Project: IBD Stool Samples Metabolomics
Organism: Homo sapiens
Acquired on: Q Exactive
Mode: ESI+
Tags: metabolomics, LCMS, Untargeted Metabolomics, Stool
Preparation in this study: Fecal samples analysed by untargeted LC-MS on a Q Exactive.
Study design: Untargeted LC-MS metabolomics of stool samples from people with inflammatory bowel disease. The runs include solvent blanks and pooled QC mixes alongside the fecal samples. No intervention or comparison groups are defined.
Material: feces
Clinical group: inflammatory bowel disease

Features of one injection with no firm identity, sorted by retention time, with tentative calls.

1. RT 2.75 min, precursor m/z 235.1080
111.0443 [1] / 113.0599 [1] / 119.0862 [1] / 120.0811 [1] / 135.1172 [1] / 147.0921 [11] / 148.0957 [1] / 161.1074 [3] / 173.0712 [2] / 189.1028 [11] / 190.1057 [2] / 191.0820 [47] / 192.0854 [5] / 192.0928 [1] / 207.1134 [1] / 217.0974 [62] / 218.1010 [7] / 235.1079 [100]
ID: Tentatively 4-(2-hydroxyethyl)-6,7-dimethyl-1H-quinoxaline-2,3-dione, Cc1cc2[nH]c(=O)c(=O)n(CCO)c2cc1C (C12H14N2O3, [M+H]+).
Ranked candidates for C12H14N2O3 [M+H]+: 0.56 4-(2-hydroxyethyl)-6,7-dimethyl-1H-quinoxaline-2,3-dione, Cc1cc2[nH]c(=O)c(=O)n(CCO)c2cc1C | 0.44 none of these
Assigned peaks: m/z 147.0921 C9H11N2+ (loss of C3H4O3) | m/z 161.1074 C10H13N2+ (loss of C2H2O3) | m/z 189.1028 C11H13N2O+ (loss of CH2O2) | m/z 191.0820 C10H11N2O2+ (loss of C2H4O) | m/z 217.0974 C12H13N2O2+ (loss of H2O) | m/z 235.1079 C12H15N2O3+ (precursor)

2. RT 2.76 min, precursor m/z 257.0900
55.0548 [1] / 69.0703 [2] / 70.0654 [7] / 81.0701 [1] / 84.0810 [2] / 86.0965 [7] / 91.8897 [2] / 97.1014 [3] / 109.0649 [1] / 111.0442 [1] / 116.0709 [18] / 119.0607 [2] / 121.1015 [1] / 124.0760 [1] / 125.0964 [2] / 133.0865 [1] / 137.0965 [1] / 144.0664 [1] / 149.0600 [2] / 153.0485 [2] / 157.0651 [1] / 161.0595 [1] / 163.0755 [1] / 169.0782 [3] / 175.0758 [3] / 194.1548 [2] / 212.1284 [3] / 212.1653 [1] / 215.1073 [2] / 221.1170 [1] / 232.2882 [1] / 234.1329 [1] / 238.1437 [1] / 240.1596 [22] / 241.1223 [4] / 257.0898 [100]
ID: Neutral losses: C2H8NO4P to 116.0709. Fragments with one fitting formula: 133.0865 C6H13O3+, 125.0964 C8H13O+, 124.0760 C7H10NO+, 119.0607 C7H7N2+, 116.0709 C5H10NO2+, 111.0442 C6H7O2+, 86.0965 C5H12N+, 84.0810 C5H10N+, 81.0701 C6H9+, 70.0654 C4H8N+, 69.0703 C5H9+.

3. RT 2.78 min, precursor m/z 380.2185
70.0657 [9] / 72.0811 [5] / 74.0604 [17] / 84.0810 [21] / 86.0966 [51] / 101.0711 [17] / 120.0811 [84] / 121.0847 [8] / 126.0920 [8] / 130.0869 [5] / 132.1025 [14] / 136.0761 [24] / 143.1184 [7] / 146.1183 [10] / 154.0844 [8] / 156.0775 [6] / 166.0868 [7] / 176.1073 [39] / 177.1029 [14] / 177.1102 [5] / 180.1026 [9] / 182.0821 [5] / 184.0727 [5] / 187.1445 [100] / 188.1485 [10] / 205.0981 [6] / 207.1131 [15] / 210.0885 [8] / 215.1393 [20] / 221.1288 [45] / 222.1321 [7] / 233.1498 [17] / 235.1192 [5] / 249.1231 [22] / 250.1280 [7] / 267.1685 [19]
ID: Likely formula C19H29N3O5 ([M+H]+, ion C19H30N3O5+). Likely class: Polypeptides.
Ranked candidates for C19H29N3O5 [M+H]+: 0.16 Thr-Phe-Ile, CCC(C)C(NC(=O)C(Cc1ccccc1)NC(=O)C(N)C(C)O)C(=O)O | 0.05 Thr-Phe-Leu, CC(C)CC(NC(=O)C(Cc1ccccc1)NC(=O)C(N)C(C)O)C(=O)O | 0.79 none of these
Assigned peaks: m/z 70.0657 C4H8N+ | m/z 72.0811 C4H10N+ | m/z 74.0604 C3H8NO+ | m/z 84.0810 C5H10N+ | m/z 86.0966 C5H12N+ | m/z 101.0711 C4H9N2O+ | m/z 120.0811 C8H10N+ | m/z 126.0920 C7H12NO+ | m/z 130.0869 C6H12NO2+ | m/z 132.1025 C6H14NO2+ | m/z 136.0761 C8H10NO+ | m/z 143.1184 C7H15N2O+ | m/z 146.1183 C7H16NO2+ | m/z 156.0775 C6H10N3O2+ | m/z 166.0868 C9H12NO2+ | m/z 176.1073 C11H14NO+ | m/z 177.1029 C10H13N2O+ | m/z 180.1026 C10H14NO2+ | m/z 182.0821 C9H12NO3+ | m/z 184.0727 C7H10N3O3+ | m/z 187.1445 C9H19N2O2+ | m/z 205.0981 C11H13N2O2+ | m/z 207.1131 C11H15N2O2+ | m/z 210.0885 C9H12N3O3+ | m/z 215.1393 C10H19N2O3+ | m/z 221.1288 C12H17N2O2+ | m/z 233.1498 C10H21N2O4+ | m/z 249.1231 C13H17N2O3+

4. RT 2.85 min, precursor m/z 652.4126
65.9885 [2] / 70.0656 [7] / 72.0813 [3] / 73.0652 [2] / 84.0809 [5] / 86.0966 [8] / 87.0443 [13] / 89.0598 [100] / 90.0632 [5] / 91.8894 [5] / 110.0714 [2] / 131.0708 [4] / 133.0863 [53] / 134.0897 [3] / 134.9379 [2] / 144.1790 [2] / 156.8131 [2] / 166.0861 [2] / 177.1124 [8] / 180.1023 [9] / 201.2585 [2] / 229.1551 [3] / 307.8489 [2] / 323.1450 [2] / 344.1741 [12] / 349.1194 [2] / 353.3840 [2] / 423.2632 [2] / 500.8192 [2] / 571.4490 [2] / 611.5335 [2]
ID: Likely HO-PEG14-OH, OCCOCCOCCOCCOCCOCCOCCOCCOCCOCCOCCOCCOCCOCCO (C28H58O15, [M+NH4]+). Likely class: Organooxygen compounds.
Ranked candidates for C28H58O15 [M+NH4]+: 0.82 HO-PEG14-OH, OCCOCCOCCOCCOCCOCCOCCOCCOCCOCCOCCOCCOCCOCCO | 0.18 none of these
Assigned peaks: m/z 87.0443 C4H7O2+ | m/z 89.0598 C4H9O2+ (*CCOCCO) | m/z 131.0708 C6H11O3+ | m/z 133.0863 C6H13O3+ (*CCOCCOCCO) | m/z 177.1124 C8H17O4+ (*CCOCCOCCOCCO) | m/z 180.1023 C10H14NO2+

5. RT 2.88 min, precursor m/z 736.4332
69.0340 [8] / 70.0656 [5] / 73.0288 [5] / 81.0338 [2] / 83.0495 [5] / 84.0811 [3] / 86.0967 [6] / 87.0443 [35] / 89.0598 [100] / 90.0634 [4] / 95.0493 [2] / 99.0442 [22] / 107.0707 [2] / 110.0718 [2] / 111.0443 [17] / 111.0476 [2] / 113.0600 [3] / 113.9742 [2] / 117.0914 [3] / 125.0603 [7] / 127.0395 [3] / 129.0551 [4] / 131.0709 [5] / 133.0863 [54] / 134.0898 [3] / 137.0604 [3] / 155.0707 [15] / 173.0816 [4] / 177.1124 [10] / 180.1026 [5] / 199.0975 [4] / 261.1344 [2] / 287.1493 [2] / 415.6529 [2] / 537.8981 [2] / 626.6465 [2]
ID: Likely formula C32H62O17 ([M+NH4]+, ion C32H66NO17+).
Ranked candidates for C32H62O17 [M+NH4]+: 0.12 OCCOCCOCCOCCOCCOCCOCCOC1COC2C(OCCOCCOCCOCCOCCOCCO)COC12 (in silico) | 0.88 none of these
Assigned peaks: m/z 69.0340 C4H5O+ | m/z 73.0288 C3H5O2+ | m/z 83.0495 C5H7O+ | m/z 87.0443 C4H7O2+ | m/z 89.0598 C4H9O2+ | m/z 99.0442 C5H7O2+ | m/z 111.0443 C6H7O2+ | m/z 125.0603 C7H9O2+ | m/z 129.0551 C6H9O3+ | m/z 131.0709 C6H11O3+ | m/z 133.0863 C6H13O3+ | m/z 155.0707 C8H11O3+ | m/z 177.1124 C8H17O4+ | m/z 180.1026 C10H14NO2+

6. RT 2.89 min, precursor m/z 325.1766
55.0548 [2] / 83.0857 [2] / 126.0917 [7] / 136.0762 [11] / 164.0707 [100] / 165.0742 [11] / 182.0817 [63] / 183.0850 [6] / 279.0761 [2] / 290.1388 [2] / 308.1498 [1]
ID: Tentative composition C16H25N2O5+. Another ion of the same compound would help confirm this.
Assigned peaks: m/z 126.0917 C7H12NO+ | m/z 136.0762 C8H10NO+ | m/z 164.0707 C9H10NO2+ | m/z 182.0817 C9H12NO3+

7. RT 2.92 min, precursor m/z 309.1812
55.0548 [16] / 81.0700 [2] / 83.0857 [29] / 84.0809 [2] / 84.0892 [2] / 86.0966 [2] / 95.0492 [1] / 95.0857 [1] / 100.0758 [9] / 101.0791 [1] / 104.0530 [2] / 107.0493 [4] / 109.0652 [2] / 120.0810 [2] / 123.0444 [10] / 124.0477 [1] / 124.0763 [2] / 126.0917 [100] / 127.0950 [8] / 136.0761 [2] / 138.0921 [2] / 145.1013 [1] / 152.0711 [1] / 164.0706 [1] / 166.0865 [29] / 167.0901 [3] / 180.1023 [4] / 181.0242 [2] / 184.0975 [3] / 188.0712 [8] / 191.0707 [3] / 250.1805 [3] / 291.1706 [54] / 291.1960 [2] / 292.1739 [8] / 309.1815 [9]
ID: Likely formula C16H24N2O4 ([M+H]+, ion C16H25N2O4+). Likely class: Carboxylic acids and derivatives. This scan alone may not settle the call.
Assigned peaks: m/z 55.0548 C4H7+ | m/z 83.0857 C6H11+ | m/z 100.0758 C5H10NO+ | m/z 123.0444 C7H7O2+ | m/z 126.0917 C7H12NO+ | m/z 166.0865 C9H12NO2+ | m/z 291.1706 C16H23N2O3+ (loss of H2O) | m/z 309.1815 C16H25N2O4+ (precursor)

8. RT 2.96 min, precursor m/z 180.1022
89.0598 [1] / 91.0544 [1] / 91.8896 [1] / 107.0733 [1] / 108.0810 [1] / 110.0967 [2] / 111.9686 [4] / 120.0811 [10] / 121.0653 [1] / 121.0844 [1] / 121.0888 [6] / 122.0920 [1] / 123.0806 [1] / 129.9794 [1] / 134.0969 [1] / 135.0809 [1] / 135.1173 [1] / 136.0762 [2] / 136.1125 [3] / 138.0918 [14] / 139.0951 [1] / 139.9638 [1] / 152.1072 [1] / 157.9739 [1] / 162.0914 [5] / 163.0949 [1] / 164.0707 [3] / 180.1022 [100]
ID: Ion formula C10H14NO2+; adduct and structure open. This scan alone may not settle the call.
Assigned peaks: m/z 91.0544 C7H7+ (loss of C3H7NO2) | m/z 108.0810 C7H10N+ (loss of C3H4O2) | m/z 110.0967 C7H12N+ (loss of C3H2O2) | m/z 120.0811 C8H10N+ (loss of C2H4O2) | m/z 121.0888 C8H11N+• | m/z 123.0806 C8H11O+ (loss of C2H3NO) | m/z 134.0969 C9H12N+ (loss of CH2O2) | m/z 135.0809 C9H11O+ (loss of CH3NO) | m/z 136.0762 C8H10NO+ (loss of C2H4O) | m/z 136.1125 C9H14N+ (loss of CO2) | m/z 138.0918 C8H12NO+ (loss of C2H2O) | m/z 152.1072 C9H14NO+ (loss of CO) | m/z 162.0914 C10H12NO+ (loss of H2O) | m/z 164.0707 C9H10NO2+ (loss of CH4) | m/z 180.1022 C10H14NO2+ (precursor)

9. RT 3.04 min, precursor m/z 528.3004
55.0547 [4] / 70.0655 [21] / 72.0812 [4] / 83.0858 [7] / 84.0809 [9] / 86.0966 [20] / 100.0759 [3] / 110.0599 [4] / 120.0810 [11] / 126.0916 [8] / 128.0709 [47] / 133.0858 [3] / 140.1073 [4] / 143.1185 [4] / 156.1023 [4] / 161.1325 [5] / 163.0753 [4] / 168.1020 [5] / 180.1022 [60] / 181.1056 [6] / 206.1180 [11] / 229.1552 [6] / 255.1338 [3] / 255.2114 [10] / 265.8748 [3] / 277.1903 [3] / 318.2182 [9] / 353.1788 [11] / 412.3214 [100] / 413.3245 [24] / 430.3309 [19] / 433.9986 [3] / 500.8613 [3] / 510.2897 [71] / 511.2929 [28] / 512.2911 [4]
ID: Tentative composition C27H46NO7S+.
Assigned peaks: m/z 55.0547 C4H7+ | m/z 70.0655 C4H8N+ | m/z 72.0812 C4H10N+ | m/z 83.0858 C6H11+ | m/z 84.0809 C5H10N+ | m/z 86.0966 C5H12N+ | m/z 120.0810 C8H10N+ | m/z 126.0916 C7H12NO+ | m/z 128.0709 C6H10NO2+ | m/z 140.1073 C8H14NO+ | m/z 156.1023 C8H14NO2+ | m/z 161.1325 C12H17+ | m/z 168.1020 C9H14NO2+ | m/z 180.1022 C10H14NO2+ | m/z 206.1180 C12H16NO2+ | m/z 255.2114 C19H27+ | m/z 353.1788 C19H29O4S+ | m/z 430.3309 C27H44NO3+ (loss of H2O4S) | m/z 510.2897 C27H44NO6S+ (loss of H2O)

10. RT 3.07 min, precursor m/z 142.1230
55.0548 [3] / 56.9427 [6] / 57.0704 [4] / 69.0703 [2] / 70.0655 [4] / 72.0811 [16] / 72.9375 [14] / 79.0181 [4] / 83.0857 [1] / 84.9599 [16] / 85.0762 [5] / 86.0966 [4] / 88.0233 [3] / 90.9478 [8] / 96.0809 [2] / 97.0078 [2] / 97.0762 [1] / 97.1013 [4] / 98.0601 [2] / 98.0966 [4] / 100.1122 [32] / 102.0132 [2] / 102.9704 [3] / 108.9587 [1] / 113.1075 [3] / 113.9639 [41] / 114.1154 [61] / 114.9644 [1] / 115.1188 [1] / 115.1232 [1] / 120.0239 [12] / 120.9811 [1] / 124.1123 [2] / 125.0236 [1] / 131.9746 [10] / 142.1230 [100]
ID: Tentative composition C8H16NO+. May be an in-source fragment.

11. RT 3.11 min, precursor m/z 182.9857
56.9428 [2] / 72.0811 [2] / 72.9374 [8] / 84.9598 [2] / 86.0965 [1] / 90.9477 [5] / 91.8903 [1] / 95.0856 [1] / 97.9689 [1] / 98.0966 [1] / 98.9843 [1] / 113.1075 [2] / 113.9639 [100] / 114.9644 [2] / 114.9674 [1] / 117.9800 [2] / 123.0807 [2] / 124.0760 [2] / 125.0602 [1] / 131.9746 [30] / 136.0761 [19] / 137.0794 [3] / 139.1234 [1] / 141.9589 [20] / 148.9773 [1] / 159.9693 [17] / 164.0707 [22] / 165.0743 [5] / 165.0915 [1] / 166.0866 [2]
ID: Reads as inorganic or metal-containing ion.

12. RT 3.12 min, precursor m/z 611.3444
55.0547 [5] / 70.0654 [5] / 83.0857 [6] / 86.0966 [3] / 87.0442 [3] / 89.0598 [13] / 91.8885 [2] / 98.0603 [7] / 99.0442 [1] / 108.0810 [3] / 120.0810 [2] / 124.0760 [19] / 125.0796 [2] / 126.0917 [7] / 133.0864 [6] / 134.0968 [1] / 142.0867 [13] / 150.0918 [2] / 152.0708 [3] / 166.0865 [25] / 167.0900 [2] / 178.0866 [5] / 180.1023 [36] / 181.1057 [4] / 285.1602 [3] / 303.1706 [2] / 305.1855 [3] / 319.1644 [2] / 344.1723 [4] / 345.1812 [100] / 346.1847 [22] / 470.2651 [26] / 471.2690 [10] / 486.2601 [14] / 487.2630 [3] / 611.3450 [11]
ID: Likely formula C33H46N4O7 ([M+H]+, ion C33H47N4O7+). Likely class: Tetrapyrroles and derivatives.
Ranked candidates for C33H46N4O7 [M+H]+: 0.09 CCC1C(C=C2NC(Cc3[nH]c(CC4NC(=O)C(C(C)O)=C4C)c(C)c3CCC(=O)O)=C(CCC(=O)O)C2C)NC(=O)C1C | 0.07 CCC1C(CC2=NC(Cc3[nH]c(CC4NC(=O)C(CCO)=C4C)c(C)c3CCC(=O)O)C(CCC(=O)O)=C2C)NC(=O)C1C (in silico) | 0.04 CCC1=C(C)C(Cc2[nH]c(Cc3[nH]c(CC4NC(=O)C(C)C4CCO)c(C)c3CCC(=O)O)c(CCC(=O)O)c2C)NC1=O (in silico) | 0.80 none of these
Assigned peaks: m/z 55.0547 C4H7+ | m/z 70.0654 C4H8N+ | m/z 83.0857 C6H11+ | m/z 98.0603 C5H8NO+ | m/z 124.0760 C7H10NO+ | m/z 126.0917 C7H12NO+ | m/z 142.0867 C7H12NO2+ | m/z 166.0865 C9H12NO2+ | m/z 178.0866 C10H12NO2+ | m/z 180.1023 C10H14NO2+ | m/z 345.1812 C19H25N2O4+ | m/z 470.2651 C26H36N3O5+ | m/z 486.2601 C26H36N3O6+ | m/z 611.3450 C33H47N4O7+ (precursor)

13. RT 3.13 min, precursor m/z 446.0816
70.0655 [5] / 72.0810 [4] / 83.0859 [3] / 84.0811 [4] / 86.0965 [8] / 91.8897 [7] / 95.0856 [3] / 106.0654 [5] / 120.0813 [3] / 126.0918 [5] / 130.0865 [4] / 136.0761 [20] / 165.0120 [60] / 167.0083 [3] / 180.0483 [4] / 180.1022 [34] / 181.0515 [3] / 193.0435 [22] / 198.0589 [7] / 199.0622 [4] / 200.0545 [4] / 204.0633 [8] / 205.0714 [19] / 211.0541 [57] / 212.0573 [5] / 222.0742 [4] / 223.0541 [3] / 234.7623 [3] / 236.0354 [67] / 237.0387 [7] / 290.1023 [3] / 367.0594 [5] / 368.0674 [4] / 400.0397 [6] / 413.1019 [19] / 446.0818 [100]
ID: Fragments with one fitting formula: 136.0761 C8H10NO+, 130.0865 C6H12NO2+, 126.0918 C7H12NO+, 106.0654 C7H8N+, 86.0965 C5H12N+, 84.0811 C5H10N+, 72.0810 C4H10N+, 70.0655 C4H8N+. Candidate ion formulas, none certain: C18H21N3NaO5S2+ (score 0.16, explains 97%).

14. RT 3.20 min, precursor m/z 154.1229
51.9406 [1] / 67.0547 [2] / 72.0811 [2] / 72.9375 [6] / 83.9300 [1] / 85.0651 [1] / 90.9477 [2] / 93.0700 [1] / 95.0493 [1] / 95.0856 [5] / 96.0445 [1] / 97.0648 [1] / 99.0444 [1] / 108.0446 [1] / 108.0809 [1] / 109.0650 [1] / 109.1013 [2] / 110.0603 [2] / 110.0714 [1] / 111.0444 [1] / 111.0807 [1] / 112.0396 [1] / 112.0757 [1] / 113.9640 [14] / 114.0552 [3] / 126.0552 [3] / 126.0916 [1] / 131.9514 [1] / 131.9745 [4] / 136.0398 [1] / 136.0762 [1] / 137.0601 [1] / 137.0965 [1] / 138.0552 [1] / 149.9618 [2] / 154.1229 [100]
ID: Tentative composition C9H16NO+.

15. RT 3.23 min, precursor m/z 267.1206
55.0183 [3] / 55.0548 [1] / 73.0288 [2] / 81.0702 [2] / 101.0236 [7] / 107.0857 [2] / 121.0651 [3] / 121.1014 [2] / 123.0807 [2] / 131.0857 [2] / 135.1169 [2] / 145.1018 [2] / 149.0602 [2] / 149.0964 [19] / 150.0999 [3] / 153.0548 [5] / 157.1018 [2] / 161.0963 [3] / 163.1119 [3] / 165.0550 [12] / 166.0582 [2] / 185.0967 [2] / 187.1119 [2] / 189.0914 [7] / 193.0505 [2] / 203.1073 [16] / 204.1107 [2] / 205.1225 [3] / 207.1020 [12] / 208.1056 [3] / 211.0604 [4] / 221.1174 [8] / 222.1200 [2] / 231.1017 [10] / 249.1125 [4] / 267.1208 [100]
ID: Tentative composition C12H20NaO5+. Another ion of the same compound would help confirm this.
Assigned peaks: m/z 55.0183 C3H3O+ | m/z 55.0548 C4H7+ | m/z 73.0288 C3H5O2+ | m/z 81.0702 C6H9+ | m/z 101.0236 C4H5O3+ | m/z 107.0857 C8H11+ | m/z 121.0651 C8H9O+ | m/z 121.1014 C9H13+ | m/z 123.0807 C8H11O+ | m/z 131.0857 C10H11+ | m/z 135.1169 C10H15+ | m/z 145.1018 C11H13+ | m/z 149.0602 C9H9O2+ | m/z 149.0964 C10H13O+ | m/z 153.0548 C8H9O3+ | m/z 161.0963 C11H13O+ | m/z 163.1119 C11H15O+ | m/z 165.0550 C9H9O3+ | m/z 189.0914 C12H13O2+ (loss of H7NaO3) | m/z 207.1020 C12H15O3+ (loss of H5NaO2) | m/z 267.1208 C12H20NaO5+ (precursor)
